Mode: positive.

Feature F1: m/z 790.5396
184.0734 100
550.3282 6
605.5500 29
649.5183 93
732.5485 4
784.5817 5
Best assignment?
Tentative composition C45H77NO8P+. Class: Glycerophospholipids. Observed at 6.5 min.
Annotated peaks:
- m/z 605.5500 C39H73O4+
- m/z 550.3282 C30H49NO6P+
- m/z 184.0734 C5H15NO4P+

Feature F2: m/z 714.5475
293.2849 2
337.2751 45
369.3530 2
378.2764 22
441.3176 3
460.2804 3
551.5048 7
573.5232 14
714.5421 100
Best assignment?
Tentative composition C40H77NO7P+. A better scan would help confirm this. Observed at 7.1 min.
Annotated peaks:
- m/z 714.5421 precursor
- m/z 573.5232 C38H69O3+
- m/z 551.5048 C35H67O4+
- m/z 460.2804 C23H43NO6P+
- m/z 378.2764 C19H41NO4P+
- m/z 369.3530 C27H45+
- m/z 337.2751 C21H37O3+
- m/z 293.2849 C20H37O+

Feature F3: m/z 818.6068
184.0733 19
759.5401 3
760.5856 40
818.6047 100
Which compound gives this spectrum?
Tentative composition C48H85NO7P+. A better scan would help confirm this. Observed at 7.2 min.

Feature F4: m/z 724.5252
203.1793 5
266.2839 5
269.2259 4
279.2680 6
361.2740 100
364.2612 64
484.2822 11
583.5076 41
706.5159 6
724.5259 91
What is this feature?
Tentatively the lipid PE O-36:5 (C41H74NO7P, [M+H]+). Observed at 6.8 min.
Annotated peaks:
- m/z 724.5259 precursor
- m/z 706.5159 C41H73NO6P+ (H2O lost)
- m/z 583.5076 C39H67O3+
- m/z 484.2822 C25H43NO6P+
- m/z 364.2612 C18H39NO4P+
- m/z 361.2740 C23H37O3+
- m/z 279.2680 C19H35O+
- m/z 269.2259 C20H29+
- m/z 266.2839 C18H36N+
- m/z 203.1793 C15H23+

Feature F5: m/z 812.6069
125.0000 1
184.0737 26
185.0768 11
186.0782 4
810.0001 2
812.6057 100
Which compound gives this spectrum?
Probably PC 38:4, C46H84NO8P, as [M+H]+. The selected precursor is its M+2 isotope peak. Observed at 7.0 min.

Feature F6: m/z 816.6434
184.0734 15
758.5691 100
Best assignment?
Likely formula C46H90NO8P ([M+H]+, ion C46H91NO8P+). Class: Glycerophospholipids. Observed at 6.6 min.
Annotated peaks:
- m/z 758.5691 C42H81NO8P+ (C4H10 lost)
- m/z 184.0734 C5H15NO4P+

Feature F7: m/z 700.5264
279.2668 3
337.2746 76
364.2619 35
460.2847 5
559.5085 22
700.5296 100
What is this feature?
Tentatively the lipid PE O-34:3 (C39H74NO7P, [M+H]+). Observed at 6.8 min.
Annotated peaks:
- m/z 700.5296 precursor
- m/z 559.5085 C37H67O3+
- m/z 460.2847 C23H43NO6P+
- m/z 337.2746 C21H37O3+
- m/z 279.2668 C19H35O+

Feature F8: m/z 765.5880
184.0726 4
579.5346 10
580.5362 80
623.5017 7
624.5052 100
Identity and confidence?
The ion is C42H83N2NaO6P+. Another ion of the same compound would help confirm this. Observed at 6.5 min.

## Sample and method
Sample origin: Homo sapiens
Study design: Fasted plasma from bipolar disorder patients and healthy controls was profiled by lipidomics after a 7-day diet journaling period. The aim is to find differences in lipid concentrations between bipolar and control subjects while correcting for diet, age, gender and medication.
Method: positive mode QTOF
Material: fasted plasma
Clinical group: healthy control
Project: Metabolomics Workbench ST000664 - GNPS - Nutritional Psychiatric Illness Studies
